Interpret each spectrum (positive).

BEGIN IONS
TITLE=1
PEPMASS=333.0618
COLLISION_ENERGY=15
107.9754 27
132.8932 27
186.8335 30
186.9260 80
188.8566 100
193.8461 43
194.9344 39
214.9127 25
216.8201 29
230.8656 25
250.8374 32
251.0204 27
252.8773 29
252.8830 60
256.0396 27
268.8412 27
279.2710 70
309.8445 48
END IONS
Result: Tentative composition C12H14N4NaO4S+. This ion alone may not settle the call. Much of the strong signal is not assigned to this ion. tR 0.2 min.

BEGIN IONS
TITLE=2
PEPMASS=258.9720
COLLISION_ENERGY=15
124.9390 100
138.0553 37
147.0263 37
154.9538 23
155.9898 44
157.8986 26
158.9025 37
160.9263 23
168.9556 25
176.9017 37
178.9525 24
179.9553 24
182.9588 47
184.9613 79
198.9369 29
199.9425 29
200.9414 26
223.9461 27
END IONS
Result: Reads as inorganic or metal-containing ion. This scan alone may not settle the call. tR 0.6 min.

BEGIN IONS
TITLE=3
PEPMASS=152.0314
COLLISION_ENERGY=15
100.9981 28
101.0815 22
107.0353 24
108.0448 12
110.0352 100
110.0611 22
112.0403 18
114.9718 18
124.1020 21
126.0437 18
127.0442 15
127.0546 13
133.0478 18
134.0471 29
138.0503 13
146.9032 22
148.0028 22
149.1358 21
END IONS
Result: Low-mass fragments fit 112.0403 C5H6NO2+. tR 0.9 min.

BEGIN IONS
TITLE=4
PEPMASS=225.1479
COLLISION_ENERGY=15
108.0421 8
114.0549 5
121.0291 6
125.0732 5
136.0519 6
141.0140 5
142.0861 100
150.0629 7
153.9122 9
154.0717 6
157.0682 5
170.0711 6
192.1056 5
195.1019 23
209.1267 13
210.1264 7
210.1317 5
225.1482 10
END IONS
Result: Tentative composition C13H21O3+. The call may need more than this one scan. Much of the strong signal is not assigned to this ion. tR 1.3 min.

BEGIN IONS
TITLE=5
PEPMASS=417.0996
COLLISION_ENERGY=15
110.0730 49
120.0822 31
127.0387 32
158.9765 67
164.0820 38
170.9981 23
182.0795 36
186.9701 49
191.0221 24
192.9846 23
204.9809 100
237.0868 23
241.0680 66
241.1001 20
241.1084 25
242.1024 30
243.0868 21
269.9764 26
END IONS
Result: Mass differences fit C6H8O6 to 241.0680. Tentative formulas, best first: C16H21N2O9S+ (100% of fragment height). tR 1.8 min.

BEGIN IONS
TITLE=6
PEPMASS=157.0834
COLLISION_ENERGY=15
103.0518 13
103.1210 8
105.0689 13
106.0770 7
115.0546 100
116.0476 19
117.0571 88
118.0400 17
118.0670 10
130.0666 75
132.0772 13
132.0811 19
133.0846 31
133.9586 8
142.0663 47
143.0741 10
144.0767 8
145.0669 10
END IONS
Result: Mass differences fit 3 H2O to 103.0518. tR 2.0 min.

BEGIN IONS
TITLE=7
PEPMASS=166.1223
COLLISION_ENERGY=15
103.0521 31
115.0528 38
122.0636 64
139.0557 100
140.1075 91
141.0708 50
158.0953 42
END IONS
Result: Tentative composition C10H16NO+. Much of the strong signal is not assigned to this ion. tR 2.3 min.

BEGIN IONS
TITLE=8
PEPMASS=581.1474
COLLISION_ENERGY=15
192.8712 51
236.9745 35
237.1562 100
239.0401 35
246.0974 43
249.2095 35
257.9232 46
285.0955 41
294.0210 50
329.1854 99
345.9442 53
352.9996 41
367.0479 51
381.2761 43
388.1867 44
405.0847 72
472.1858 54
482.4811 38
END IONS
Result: Composition C26H29O15+; not identified further. This scan alone may not settle the call. Much of the strong signal is not assigned to this ion. tR 3.2 min.

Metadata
MS platform: Waters SYNAPT G2-S
